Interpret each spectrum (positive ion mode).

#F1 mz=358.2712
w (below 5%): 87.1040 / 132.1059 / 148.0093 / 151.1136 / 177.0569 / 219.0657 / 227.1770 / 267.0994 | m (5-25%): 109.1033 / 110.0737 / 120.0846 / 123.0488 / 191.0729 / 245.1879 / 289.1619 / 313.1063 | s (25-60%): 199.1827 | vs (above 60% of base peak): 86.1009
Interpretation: Best ion formula, uncertain: C18H36N3O4+. This scan alone may not settle the call. Much of the strong signal is not assigned to this ion. It comes off at 3.8 min.

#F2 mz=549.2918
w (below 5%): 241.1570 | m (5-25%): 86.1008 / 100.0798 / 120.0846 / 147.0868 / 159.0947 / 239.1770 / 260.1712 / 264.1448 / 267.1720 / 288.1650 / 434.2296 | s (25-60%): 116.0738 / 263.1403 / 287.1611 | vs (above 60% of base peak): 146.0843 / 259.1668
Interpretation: Best ion formula, uncertain: C27H41N4O8+. (p = 0.63). It comes off at 3.8 min.

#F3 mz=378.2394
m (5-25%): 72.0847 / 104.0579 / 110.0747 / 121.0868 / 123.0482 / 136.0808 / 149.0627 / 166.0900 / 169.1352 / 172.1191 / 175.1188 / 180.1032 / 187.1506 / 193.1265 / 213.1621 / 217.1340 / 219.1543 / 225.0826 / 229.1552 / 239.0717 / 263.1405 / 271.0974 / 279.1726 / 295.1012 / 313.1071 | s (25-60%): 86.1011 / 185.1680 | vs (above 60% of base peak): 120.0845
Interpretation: The ion is C20H32N3O4+. This scan alone may not settle the call. Much of the strong signal is not assigned to this ion. It comes off at 3.7 min.

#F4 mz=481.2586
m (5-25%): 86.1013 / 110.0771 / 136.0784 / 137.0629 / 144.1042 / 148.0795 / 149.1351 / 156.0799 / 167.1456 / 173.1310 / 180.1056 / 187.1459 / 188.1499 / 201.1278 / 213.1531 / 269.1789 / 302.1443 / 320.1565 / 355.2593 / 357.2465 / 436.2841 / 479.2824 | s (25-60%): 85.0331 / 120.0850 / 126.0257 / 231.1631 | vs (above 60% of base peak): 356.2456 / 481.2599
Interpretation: Ion C21H41N2O8S+, likely [M+H]+ of C21H40N2O8S; structure open. This scan alone may not settle the call. (p = 0.89). It comes off at 3.9 min.
Ranked candidates for C21H40N2O8S [M+H]+: C[N+](C)(C)CC(CC(=O)[O-])OC(=O)CCCCCCCCCCC(=O)NCCS(=O)(=O)O (in silico) 0.18; something else 0.82

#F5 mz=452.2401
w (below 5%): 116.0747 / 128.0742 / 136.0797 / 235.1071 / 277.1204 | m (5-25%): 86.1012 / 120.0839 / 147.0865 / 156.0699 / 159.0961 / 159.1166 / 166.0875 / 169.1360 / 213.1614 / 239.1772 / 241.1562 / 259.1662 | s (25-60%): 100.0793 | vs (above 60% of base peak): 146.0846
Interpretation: Fragments: 259.1662 C12H23N2O4+, 241.1562 C12H21N2O3+, 239.1772 C13H23N2O2+, 213.1614 C11H21N2O2+, 169.1360 C9H17N2O+, 166.0875 C9H12NO2+. Ion C22H34N3O7+, likely [M+H]+ of C22H33N3O7; structure open. Class: Carboxylic acids and derivatives. (p = 0.85). It comes off at 3.6 min.

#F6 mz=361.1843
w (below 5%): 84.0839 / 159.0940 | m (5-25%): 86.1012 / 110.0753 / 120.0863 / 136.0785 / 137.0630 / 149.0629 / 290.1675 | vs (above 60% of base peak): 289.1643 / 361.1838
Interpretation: Best ion formula, uncertain: C13H25N6O6+. The call may need more than this one scan. (p = 0.67). It comes off at 3.6 min.
Ranked candidates for C13H24N6O6 [M+H]+: GER, NCC(=O)NC(CCC(=O)O)C(=O)NC(CCCN=C(N)N)C(=O)O 0.30; something else 0.70

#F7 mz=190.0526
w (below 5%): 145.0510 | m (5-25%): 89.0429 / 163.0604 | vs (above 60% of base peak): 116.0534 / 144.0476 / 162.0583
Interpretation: Reads as metal adduct ion. (p = 0.68). It comes off at 3.7 min.

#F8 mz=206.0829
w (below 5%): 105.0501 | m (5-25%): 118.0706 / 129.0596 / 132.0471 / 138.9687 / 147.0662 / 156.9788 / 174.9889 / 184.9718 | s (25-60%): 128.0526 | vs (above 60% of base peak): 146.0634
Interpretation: Best ion formula, uncertain: C11H12NO3+. Much of the strong signal is not assigned to this ion. It comes off at 3.8 min.

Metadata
Sample origin: Mus musculus
MS platform: impact
Run details: method: LC-MS C18 positive ESI, maXis Impact; latitude and longitude as deposited: 32.84 N, 117.26 W; extract: 50% methanol; treatment: Trypanosoma cruzi infection (CL+Luc); infection phase: post; time: day 3 post-infection; health: Chagas disease (infected); material: feces
Tags: Chagas, fecal, Trypanosoma cruzi
Repository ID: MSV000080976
